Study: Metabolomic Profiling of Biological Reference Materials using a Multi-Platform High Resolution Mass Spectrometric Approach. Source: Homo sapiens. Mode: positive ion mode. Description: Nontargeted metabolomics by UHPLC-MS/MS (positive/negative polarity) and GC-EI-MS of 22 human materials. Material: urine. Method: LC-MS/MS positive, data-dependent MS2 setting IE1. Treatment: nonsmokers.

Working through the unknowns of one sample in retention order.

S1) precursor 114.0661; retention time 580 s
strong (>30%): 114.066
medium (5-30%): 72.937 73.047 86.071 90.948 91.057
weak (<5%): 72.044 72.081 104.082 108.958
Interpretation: Ion formula probably C4H8N3O+. The call may need more than this one scan.

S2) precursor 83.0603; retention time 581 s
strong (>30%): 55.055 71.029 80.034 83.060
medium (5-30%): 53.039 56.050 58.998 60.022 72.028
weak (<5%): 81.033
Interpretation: Likely formula C4H6N2 ([M+H]+, ion C4H7N2+).

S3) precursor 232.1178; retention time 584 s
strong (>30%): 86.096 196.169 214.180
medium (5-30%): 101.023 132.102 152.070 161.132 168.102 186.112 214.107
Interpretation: Likely formula C10H17NO5 ([M+H]+, ion C10H18NO5+). Some main peaks are unassigned, so the spectrum may be mixed.

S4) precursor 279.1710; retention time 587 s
strong (>30%): 86.096 [C5H12N+] 120.081 [C8H10N+]
medium (5-30%): 103.039 [C4H7O3+] 160.046 166.086 [C9H12NO2+] 243.137 261.073 279.169 [precursor]
weak (<5%): 89.060 182.059
Interpretation: Tentatively H-Leu-Phe-OH, CC(C)CC(N)C(=O)NC(Cc1ccccc1)C(=O)O or a related isomer (C15H22N2O3, [M+H]+). Class: Carboxylic acids and derivatives. Estimated probability 0.69.
Ranked candidates for C15H22N2O3 [M+H]+: H-Leu-Phe-OH, CC(C)CC(N)C(=O)NC(Cc1ccccc1)C(=O)O: 0.39; H-Ile-Phe, CCC(C)C(N)C(=O)NC(Cc1ccccc1)C(=O)O: 0.06; not listed: 0.55

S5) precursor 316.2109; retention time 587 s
strong (>30%): 109.101 [C8H13+] 316.211 [precursor]
medium (5-30%): 60.081 [C3H10N+] 85.029 [C4H5O2+] 121.064 [C8H9O+] 137.096 [C9H13O+] 138.091 [C8H12NO+] 148.003 155.106 [C9H15O2+] 257.138 [C13H21O5+ loss of C3H9N]
Interpretation: Tentatively the lipid CAR 9:1;O (C16H29NO5, [M+H]+). Estimated probability 0.65.

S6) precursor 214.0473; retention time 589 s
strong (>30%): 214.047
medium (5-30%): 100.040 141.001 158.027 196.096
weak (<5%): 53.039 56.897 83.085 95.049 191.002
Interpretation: Composition C10H9NNaO3+; not identified further. Another ion of the same compound would help confirm this.

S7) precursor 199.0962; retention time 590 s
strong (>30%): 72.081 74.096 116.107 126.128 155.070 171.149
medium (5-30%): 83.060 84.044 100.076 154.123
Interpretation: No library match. No formula scored well. Low-mass fragments fit 155.070 C8H11O3+, 83.060 C4H7N2+.

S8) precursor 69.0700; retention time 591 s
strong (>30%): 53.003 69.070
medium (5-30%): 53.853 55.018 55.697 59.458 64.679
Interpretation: Composition C5H9+; not identified further. Possibly formed in the source.

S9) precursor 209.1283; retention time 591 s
strong (>30%): 149.096 [C10H13O+ loss of CH4N2O] 153.139 [C9H17N2+ loss of C2O2] 181.134 [C10H17N2O+ loss of CO] 191.107 209.129 [precursor]
medium (5-30%): 121.101 [C9H13+ loss of C2H4N2O2] 131.086 [C10H11+ loss of CH6N2O2] 145.101 153.055 163.112
Interpretation: Ion formula probably C11H17N2O2+. Estimated probability 0.78.

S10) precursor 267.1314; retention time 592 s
strong (>30%): 267.132 [precursor]
medium (5-30%): 152.032 [C5H7NNaO3+] 169.058 [C5H10N2NaO3+ loss of C6H10O] 250.104 [C11H17NNaO4+ loss of NH3]
weak (<5%): 123.053 [C4H8N2NaO+] 151.048 [C5H8N2NaO2+] 197.081 [C10H13O4+ loss of CH7N2Na] 221.130 249.124 250.128
Interpretation: Likely hexanoylglutamine, CCCCCC(=O)NC(CCC(N)=O)C(=O)O or a close isomer (C11H20N2O4, [M+Na]+). Class: Carboxylic acids and derivatives. Estimated probability 0.87.
Ranked candidates for C11H20N2O4 [M+Na]+: hexanoylglutamine, CCCCCC(=O)NC(CCC(N)=O)C(=O)O: 0.35; isocaproylglutamine, CC(C)CCC(=O)NC(CCC(N)=O)C(=O)O: 0.07; not listed: 0.58

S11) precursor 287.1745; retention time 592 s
strong (>30%): 106.086 [C4H12NO2+] 182.096 [C13H12N+]
medium (5-30%): 226.123 [C15H16NO+ loss of C2H7NO] 287.174 [precursor]
Interpretation: Likely formula C17H22N2O2 ([M+H]+, ion C17H23N2O2+). Estimated probability 0.73.
Ranked candidates for C17H22N2O2 [M+H]+: CC(OCC[N+](C)(C)[O-])(c1ccccc1)c1ccccn1: 0.48; not listed: 0.52

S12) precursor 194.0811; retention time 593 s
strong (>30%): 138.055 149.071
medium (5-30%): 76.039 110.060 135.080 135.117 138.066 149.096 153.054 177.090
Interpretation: Ion formula probably C10H12NO3+. Some main peaks are unassigned, so the spectrum may be mixed.

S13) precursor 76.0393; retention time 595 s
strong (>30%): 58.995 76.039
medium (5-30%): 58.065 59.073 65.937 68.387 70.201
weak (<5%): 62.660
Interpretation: Composition C2H6NO2+; not identified further. Possibly formed in the source. Some main peaks are unassigned, so the spectrum may be mixed.

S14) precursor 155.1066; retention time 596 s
strong (>30%): 72.937 95.085 [C7H11+ loss of C2H4O2] 109.101 [C8H13+ loss of CH2O2] 113.964 119.085 [C9H11+ loss of 2 H2O] 131.974 137.096 [C9H13O+ loss of H2O]
medium (5-30%): 67.054 [C5H7+ loss of C4H8O2] 81.070 [C6H9+ loss of C3H6O2] 90.948
Interpretation: Likely formula C9H14O2 ([M+H]+, ion C9H15O2+). Estimated probability 0.75.

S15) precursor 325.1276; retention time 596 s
strong (>30%): 141.018 [C6H5O4+] 149.096 [C10H13O+]
medium (5-30%): 85.028 [C4H5O2+] 113.023 [C5H5O3+] 131.034 [C5H7O4+] 159.028 [C6H7O5+] 164.071 173.096 [C12H13O+] 182.081 325.125 [precursor]
Interpretation: Ion formula probably C16H21O7+. Estimated probability 0.81.

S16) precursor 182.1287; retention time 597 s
strong (>30%): 182.129 [precursor]
medium (5-30%): 126.066 [C5H8N3O+ loss of C4H8] 139.074 [C6H9N3O+•] 164.070 167.073
weak (<5%): 108.044 [C6H6NO+ loss of C3H10N2] 112.112 [C7H14N+ loss of C2H2N2O] 124.050 [C5H6N3O+ loss of C4H10] 136.076 [C8H10NO+ loss of CH6N2] 140.082 [C6H10N3O+ loss of C3H6]
Interpretation: Ion formula probably C9H16N3O+. Estimated probability 0.79.

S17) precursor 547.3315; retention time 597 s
strong (>30%): 89.060 [C4H9O2+ from *CCOCCO] 133.086 [C6H13O3+ from *CCOCCOCCO]
medium (5-30%): 87.044 [C4H7O2+] 177.112 [C8H17O4+ from *CCOCCOCCOCCO]
Interpretation: [M+H]+ of C24H50O13, probably dodecaethylene glycol, OCCOCCOCCOCCOCCOCCOCCOCCOCCOCCOCCOCCO. Class: Organooxygen compounds. Estimated probability 0.84.
Ranked candidates for C24H50O13 [M+H]+: dodecaethylene glycol, OCCOCCOCCOCCOCCOCCOCCOCCOCCOCCOCCOCCO: 0.84; not listed: 0.16

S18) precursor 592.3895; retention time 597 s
strong (>30%): 89.060 [C4H9O2+] 103.039 [C4H7O3+] 133.086 [C6H13O3+] 177.112 [C8H17O4+]
medium (5-30%): 87.044 [C4H7O2+] 131.070 [C6H11O3+] 147.065 [C6H11O4+] 221.139 [C10H21O5+] 547.332 [C24H51O13+ loss of C2H7N] 592.389 [precursor]
Interpretation: Likely formula C26H54O13 ([M+NH4]+, ion C26H58NO13+). Class: Organooxygen compounds. Estimated probability 0.75.
Ranked candidates for C26H54O13 [M+NH4]+: CCOCCOCCOCCOCCOCCOCCOCCOCCOCCOCCOCCOCCO: 0.43; OCCOCCOCCOCCOCCOCCCCOCCOCCOCCOCCOCCOCCO: 0.05; not listed: 0.52

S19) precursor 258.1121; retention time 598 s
strong (>30%): 182.096 [C13H12N+ loss of C2H4O3]
medium (5-30%): 85.028 [C4H5O2+] 212.166 258.111 [precursor]
weak (<5%): 167.073 199.097 240.122
Interpretation: Ion formula probably C15H16NO3+. Estimated probability 0.68.

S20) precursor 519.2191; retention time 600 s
strong (>30%): 199.021 [C6H8NaO6+] 343.188 [C19H28NaO4+] 519.219 [precursor]
medium (5-30%): 181.011 [C6H6NaO5+] 325.173 361.197 [C19H30NaO5+]
weak (<5%): 324.170
Interpretation: Likely formula C25H36O10 ([M+Na]+, ion C25H36NaO10+). Estimated probability 0.87.

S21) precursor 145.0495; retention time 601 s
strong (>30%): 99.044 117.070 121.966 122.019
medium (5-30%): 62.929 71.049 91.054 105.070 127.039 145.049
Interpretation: Composition C6H9O4+; not identified further. This scan alone may not settle the call.

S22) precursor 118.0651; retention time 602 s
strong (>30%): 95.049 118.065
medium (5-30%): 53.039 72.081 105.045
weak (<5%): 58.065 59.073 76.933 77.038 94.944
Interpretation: Composition C8H8N+; not identified further.

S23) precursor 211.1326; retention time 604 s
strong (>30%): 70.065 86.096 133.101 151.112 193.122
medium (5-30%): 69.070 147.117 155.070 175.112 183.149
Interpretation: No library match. No formula scored well. Losses from the precursor: H2O to 193.122, C4H8 to 155.070, C2H4O2 to 151.112, CH2O2 + H2O to 147.117. Low-mass fragments fit 155.070 C8H11O3+, 151.112 C10H15O+, 147.117 C11H15+, 133.101 C10H13+, 86.096 C5H12N+, 69.070 C5H9+.

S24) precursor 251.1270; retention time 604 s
strong (>30%): 187.112 [C13H15O+ loss of CH2O2 + H2O] 215.107 [C14H15O2+ loss of 2 H2O] 233.116 251.126 [precursor]
medium (5-30%): 169.101 [C13H13+ loss of CH6O4] 191.071 [C11H11O3+ loss of C3H8O] 191.108 205.123 [C13H17O2+ loss of CH2O2] 233.081 233.154
Interpretation: Ion formula probably C14H19O4+. Estimated probability 0.83.

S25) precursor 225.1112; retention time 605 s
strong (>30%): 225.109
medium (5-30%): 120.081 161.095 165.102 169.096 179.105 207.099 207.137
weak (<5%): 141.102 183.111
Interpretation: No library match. No formula scored well. Losses from the precursor: CH2O2 to 179.105, CH2O2 + H2O to 161.095. Low-mass fragments fit 165.102 C9H13N2O+, 120.081 C8H10N+.

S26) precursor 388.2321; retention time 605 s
strong (>30%): 388.232 [precursor]
medium (5-30%): 121.101 [C9H13+] 167.107 [C10H15O2+] 293.138 [C16H21O5+ loss of C3H13NO2] 311.148 [C16H23O6+ loss of C3H11NO]
weak (<5%): 60.081 [C3H10N+] 85.028 [C4H5O2+] 149.096 [C10H13O+] 191.107 [C12H15O2+] 212.132
Interpretation: Tentatively the lipid CAR 12:2;O3 (C19H33NO7, [M+H]+). This scan alone may not settle the call. Estimated probability 0.53.

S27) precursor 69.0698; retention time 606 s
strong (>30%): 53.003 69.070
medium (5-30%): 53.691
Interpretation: Ion formula probably C5H9+. This scan alone may not settle the call.

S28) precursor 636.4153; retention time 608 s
strong (>30%): 89.060 [C4H9O2+] 103.039 [C4H7O3+] 133.086 [C6H13O3+] 177.112 [C8H17O4+]
medium (5-30%): 87.044 [C4H7O2+] 131.070 [C6H11O3+] 147.065 [C6H11O4+] 191.092 [C8H15O5+] 591.359 [C26H55O14+ loss of C2H7N] 636.412 [precursor]
Interpretation: Likely formula C28H58O14 ([M+NH4]+, ion C28H62NO14+). Class: Organooxygen compounds. Estimated probability 0.89.
Ranked candidates for C28H58O14 [M+NH4]+: CCOCCOCCOCCOCCOCCOCCOCCOCCOCCOCCOCCOCCOCCO: 0.19; OCCOCCOCCOCCOCCOCCOCCCCOCCOCCOCCOCCOCCOCCO (in silico): 0.13; not listed: 0.68

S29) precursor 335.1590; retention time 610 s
strong (>30%): 85.028 [C4H5O2+] 192.065 [C10H10NO3+] 209.044 [C10H9O5+] 276.086 [C14H14NO5+ loss of C3H9N] 335.160 [precursor]
medium (5-30%): 60.081 [C3H10N+] 125.023 [C6H5O3+] 144.102 [C7H14NO2+]
weak (<5%): 189.091 [C12H13O2+] 227.055
Interpretation: Likely formula C17H22N2O5 ([M+H]+, ion C17H23N2O5+). Estimated probability 0.75.

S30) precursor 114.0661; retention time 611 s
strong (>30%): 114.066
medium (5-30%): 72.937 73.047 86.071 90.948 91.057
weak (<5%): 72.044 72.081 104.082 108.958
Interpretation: Ion formula probably C4H8N3O+. The call may need more than this one scan.

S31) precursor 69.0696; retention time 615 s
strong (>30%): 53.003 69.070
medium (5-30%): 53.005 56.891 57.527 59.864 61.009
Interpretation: Composition C5H9+; not identified further. This scan alone may not settle the call.

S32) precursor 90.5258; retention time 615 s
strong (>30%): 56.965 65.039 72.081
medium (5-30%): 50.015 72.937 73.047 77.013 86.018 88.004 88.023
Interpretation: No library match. No formula scored well.

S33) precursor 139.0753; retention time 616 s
strong (>30%): 56.965 72.937 93.070 [C7H9+ loss of CH2O2] 97.065 [C6H9O+ loss of C2H2O] 111.081 [C7H11O+ loss of CO] 113.964 121.028 131.974 139.076 [precursor]
medium (5-30%): 55.055 [C4H7+ loss of C4H4O2]
Interpretation: Composition C8H11O2+; not identified further. Estimated probability 1.00.

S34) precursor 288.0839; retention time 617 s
strong (>30%): 288.084 [precursor]
medium (5-30%): 141.016 [C4H6NaO4+] 142.063 [C8H9NNa+] 188.068 [C9H11NNaO2+]
weak (<5%): 121.101 [C9H13+] 123.006 [C4H4NaO3+] 192.109 242.198 270.076
Interpretation: [M+Na]+ of C13H15NO5, probably N-succinyl-phenylalanine, O=C(O)CCC(=O)NC(Cc1ccccc1)C(=O)O. Class: Carboxylic acids and derivatives. Estimated probability 0.79.
Ranked candidates for C13H15NO5 [M+Na]+: N-succinyl-phenylalanine, O=C(O)CCC(=O)NC(Cc1ccccc1)C(=O)O: 0.79; not listed: 0.21
